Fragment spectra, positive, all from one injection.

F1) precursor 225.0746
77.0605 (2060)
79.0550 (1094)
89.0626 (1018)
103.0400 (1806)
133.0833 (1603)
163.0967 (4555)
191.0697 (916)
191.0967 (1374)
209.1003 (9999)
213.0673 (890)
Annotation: Small ions: 103.0400 C4H7O3+, 79.0550 C6H7+, 77.0605 C3H9O2+. Observed at 55 s.

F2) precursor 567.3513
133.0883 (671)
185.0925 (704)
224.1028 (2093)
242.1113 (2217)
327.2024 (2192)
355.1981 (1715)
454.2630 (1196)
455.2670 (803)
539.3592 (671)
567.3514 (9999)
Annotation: Ion C27H47N6O7+, likely [M+H]+ of C27H46N6O7; structure open. Likely class: Carboxylic acids and derivatives. (p = 0.75). Observed at 222 s.
Peak assignments: 185.0925 = C8H13N2O3+ | 224.1028 = C10H14N3O3+ | 327.2024 = C15H27N4O4+ | 355.1981 = C16H27N4O5+ | 455.2670 = C25H35N4O4+ (C2H12N2O3 lost) | 567.3514 = C27H47N6O7+ (precursor)
Chance of each structure for C27H46N6O7 [M+H]+: Cyclo(glycylleucylvalylleucylprolylseryl), CC(C)CC1N=C(O)C(C(C)C)N=C(O)C(CC(C)C)N=C(O)CN=C(O)C(CO)N=C(O)C2CCCN2C1=O, p=0.38 | CCC(C)C1NC(=O)C(C(C)C)NC(=O)C(C(C)C)NC(=O)C(C)NC(=O)C(CO)NC(=O)C2CCCN2C1=O (in silico), p=0.03 | none of these, p=0.59

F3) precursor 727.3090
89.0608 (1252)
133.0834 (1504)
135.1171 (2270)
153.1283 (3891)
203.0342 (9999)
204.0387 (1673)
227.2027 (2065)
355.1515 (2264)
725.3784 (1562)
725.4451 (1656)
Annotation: [M+H]+ of C42H46O11; a weak lead is Paradisin A, CC(=CCOc1c2ccoc2cc2oc(=O)ccc12)CCC(OC(C)(C)C(O)CCC(C)=CCOc1c2ccoc2cc2oc(=O)ccc12)C(C)(C)O or something close to it. This scan alone may not settle the call. (p = 0.51). Observed at 401 s.
Peak assignments: 135.1171 = C10H15+ | 153.1283 = C10H17O+ | 203.0342 = C11H7O4+
Chance of each structure for C42H46O11 [M+H]+: Paradisin A, CC(=CCOc1c2ccoc2cc2oc(=O)ccc12)CCC(OC(C)(C)C(O)CCC(C)=CCOc1c2ccoc2cc2oc(=O)ccc12)C(C)(C)O, p=0.29 | CC(=CCOc1c2c(cc3occc13)OC1(C=C2)OC(CCC(C)=CCOc2c3ccoc3cc3oc(=O)ccc23)C(C)(C)O1)CCC(O)C(C)(C)O, p=0.12 | none of these, p=0.59

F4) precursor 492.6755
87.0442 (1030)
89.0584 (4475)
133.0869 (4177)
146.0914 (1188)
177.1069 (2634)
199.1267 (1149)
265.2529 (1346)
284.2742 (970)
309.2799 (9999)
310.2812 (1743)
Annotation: Small ions: 87.0442 C4H7O2+. Observed at 445 s.

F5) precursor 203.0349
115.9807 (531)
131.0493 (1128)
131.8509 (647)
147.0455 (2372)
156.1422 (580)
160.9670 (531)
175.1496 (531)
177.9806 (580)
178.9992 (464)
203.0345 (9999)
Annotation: Composition C11H7O4+; not identified further. This scan alone may not settle the call. Observed at 270 s.

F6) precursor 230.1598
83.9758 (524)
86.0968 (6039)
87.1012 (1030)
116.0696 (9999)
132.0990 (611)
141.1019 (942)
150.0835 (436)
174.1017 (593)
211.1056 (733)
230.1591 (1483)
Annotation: No confident match or formula. Observed at 110 s.

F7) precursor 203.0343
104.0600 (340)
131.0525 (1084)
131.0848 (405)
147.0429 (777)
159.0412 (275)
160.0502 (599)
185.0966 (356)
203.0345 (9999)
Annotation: Composition C11H7O4+; not identified further. Observed at 404 s.

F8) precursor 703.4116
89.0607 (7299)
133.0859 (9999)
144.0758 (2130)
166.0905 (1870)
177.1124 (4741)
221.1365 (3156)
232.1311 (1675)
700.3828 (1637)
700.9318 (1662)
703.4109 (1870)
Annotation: Small ions: 144.0758 C5H10N3O2+, 89.0607 C4H9O2+. Possible markers: 89.0607 (polyethylene glycol unit). Observed at 223 s.

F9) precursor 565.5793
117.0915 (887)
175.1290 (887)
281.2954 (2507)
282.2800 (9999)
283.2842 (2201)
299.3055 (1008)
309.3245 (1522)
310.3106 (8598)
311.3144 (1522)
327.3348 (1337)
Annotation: Formula candidates: C35H73N4O+ (60% of fragment height). Small ions: 117.0915 C6H13O2+. Observed at 528 s.

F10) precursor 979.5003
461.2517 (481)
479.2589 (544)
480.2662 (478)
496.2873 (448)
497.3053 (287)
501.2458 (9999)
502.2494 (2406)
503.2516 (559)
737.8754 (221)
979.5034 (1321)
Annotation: Tentative composition C52H76NaO16+. This ion alone may not settle the call. (p = 0.71). Observed at 225 s.

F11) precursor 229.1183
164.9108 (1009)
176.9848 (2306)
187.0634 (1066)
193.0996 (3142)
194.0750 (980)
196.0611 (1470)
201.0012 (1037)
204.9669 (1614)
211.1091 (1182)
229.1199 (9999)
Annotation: Tentative composition C10H17N2O4+. This scan alone may not settle the call. Observed at 31 s.

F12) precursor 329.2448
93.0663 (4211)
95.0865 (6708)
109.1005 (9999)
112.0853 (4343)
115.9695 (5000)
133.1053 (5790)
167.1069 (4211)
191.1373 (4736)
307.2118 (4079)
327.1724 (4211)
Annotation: Small ions: 109.1005 C8H13+, 95.0865 C7H11+. Observed at 427 s.

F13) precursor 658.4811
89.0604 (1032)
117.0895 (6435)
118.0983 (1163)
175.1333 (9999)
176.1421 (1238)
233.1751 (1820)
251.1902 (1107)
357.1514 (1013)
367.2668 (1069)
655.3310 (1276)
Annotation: Small ions: 118.0983 C4H12N3O+, 89.0604 C4H9O2+. Observed at 314 s.

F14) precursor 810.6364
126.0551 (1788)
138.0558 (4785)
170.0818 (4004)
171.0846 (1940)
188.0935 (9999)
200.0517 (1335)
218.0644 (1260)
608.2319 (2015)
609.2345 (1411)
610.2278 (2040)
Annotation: Small ions: 170.0818 C8H12NO3+, 138.0558 C7H8NO2+. Observed at 124 s.

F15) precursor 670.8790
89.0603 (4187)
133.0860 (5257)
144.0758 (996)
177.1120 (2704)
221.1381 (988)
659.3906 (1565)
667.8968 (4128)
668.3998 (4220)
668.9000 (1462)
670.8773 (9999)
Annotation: Small ions: 144.0758 C5H10N3O2+, 89.0603 C4H9O2+. Possible markers: 89.0603 (polyethylene glycol unit). Observed at 220 s.

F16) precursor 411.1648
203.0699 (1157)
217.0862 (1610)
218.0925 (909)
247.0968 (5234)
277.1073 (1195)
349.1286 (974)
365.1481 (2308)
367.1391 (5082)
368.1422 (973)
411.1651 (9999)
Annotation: Tentative composition C20H27O9+. (p = 0.59). Observed at 138 s.
Peak assignments: 203.0699 = C12H11O3+ | 217.0862 = C13H13O3+ (C7H14O6 lost) | 218.0925 = C13H14O3+• | 247.0968 = C14H15O4+ (C6H12O5 lost) | 277.1073 = C15H17O5+ (C5H10O4 lost) | 349.1286 = C18H21O7+ (C2H6O2 lost) | 367.1391 = C18H23O8+ (C2H4O lost) | 411.1651 = C20H27O9+ (precursor)
Chance of each structure for C20H26O9 [M+H]+: 7-O-Methylaloesinol, COc1cc(C)c2c(=O)cc(CC(C)O)oc2c1C1OC(CO)C(O)C(O)C1O, p=0.10 | COc1cc2oc(CC(C)O)cc(=O)c2c(C)c1C1OC(CO)C(O)C(O)C1O, p=0.07 | none of these, p=0.83

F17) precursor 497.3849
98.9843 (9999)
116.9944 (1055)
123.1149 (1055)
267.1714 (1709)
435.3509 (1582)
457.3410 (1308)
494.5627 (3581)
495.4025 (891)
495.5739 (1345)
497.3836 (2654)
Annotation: Unassigned. Observed at 551 s.

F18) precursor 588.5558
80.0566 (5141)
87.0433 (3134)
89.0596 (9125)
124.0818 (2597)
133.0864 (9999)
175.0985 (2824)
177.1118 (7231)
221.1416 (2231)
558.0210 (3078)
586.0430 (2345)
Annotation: Small ions: 89.0596 C4H9O2+, 87.0433 C4H7O2+. Possible markers: 89.0596 (polyethylene glycol unit). Observed at 254 s.

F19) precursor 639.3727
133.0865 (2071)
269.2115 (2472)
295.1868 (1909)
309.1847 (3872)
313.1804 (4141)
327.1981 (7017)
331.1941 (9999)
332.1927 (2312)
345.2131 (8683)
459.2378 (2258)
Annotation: Not annotated. Observed at 322 s.

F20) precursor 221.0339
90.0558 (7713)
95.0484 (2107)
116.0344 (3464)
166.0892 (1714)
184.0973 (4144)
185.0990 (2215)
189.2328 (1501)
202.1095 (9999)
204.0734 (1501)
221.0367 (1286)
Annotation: Small ions: 116.0344 C4H6NO3+, 90.0558 C3H8NO2+. Observed at 56 s.

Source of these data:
Sample origin: Homo sapiens
Mass spectrometer: maXis
Study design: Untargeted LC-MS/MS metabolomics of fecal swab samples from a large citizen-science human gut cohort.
Material: feces
Extract: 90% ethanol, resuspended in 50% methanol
Data set: AmericanGut3K dataset
